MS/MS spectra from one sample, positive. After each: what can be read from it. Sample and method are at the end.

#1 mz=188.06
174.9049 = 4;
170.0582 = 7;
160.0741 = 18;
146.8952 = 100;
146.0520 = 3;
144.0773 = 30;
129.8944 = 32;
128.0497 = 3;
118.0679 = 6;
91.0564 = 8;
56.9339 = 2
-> Reads as inorganic or metal-containing ion. A better scan would help confirm this. (p = 0.78). RT = 6.7 min

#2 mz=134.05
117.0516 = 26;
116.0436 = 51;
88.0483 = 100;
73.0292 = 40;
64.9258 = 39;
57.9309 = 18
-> Reads as inorganic or metal-containing ion. A better scan would help confirm this. (p = 0.78). RT = 6.7 min

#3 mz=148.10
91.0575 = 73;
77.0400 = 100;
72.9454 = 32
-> Reads as inorganic or metal-containing ion. A better scan would help confirm this. (p = 0.78). RT = 6.7 min

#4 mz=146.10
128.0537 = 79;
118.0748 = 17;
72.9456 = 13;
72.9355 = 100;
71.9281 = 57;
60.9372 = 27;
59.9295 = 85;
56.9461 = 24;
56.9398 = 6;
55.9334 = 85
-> Reads as inorganic or metal-containing ion. (p = 0.80). RT = 6.7 min

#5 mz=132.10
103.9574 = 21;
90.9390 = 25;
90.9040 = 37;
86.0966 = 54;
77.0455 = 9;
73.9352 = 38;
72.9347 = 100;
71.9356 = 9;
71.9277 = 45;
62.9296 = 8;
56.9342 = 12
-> No confident formula. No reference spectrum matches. The spectrum may be mixed. RT = 6.7 min

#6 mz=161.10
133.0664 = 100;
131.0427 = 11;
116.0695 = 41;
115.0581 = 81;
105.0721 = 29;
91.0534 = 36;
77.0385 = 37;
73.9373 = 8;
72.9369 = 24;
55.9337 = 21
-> Reads as inorganic or metal-containing ion. A better scan would help confirm this. (p = 0.78). RT = 6.7 min

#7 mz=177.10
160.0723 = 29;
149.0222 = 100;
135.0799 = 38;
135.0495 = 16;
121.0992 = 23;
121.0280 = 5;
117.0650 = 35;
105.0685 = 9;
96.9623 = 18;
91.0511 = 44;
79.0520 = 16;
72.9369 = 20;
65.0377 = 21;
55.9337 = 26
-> Reads as inorganic or metal-containing ion. A better scan would help confirm this. (p = 0.78). RT = 6.7 min

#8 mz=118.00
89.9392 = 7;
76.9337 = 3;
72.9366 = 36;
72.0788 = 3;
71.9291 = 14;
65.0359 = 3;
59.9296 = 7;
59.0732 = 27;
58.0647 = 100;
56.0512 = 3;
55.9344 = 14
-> Reads as inorganic or metal-containing ion. (p = 0.80). RT = 6.7 min

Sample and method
Species: Mus musculus
Acquired on: ABI Sciex 5600 TripleTOF
Sample: material: serum; treatment: none (chow diet); genotype: wild type; chromatography: Reversed phase; ACQUITY UPLC BEH C18 (100 x 2.1mm,1.7um)
Dataset: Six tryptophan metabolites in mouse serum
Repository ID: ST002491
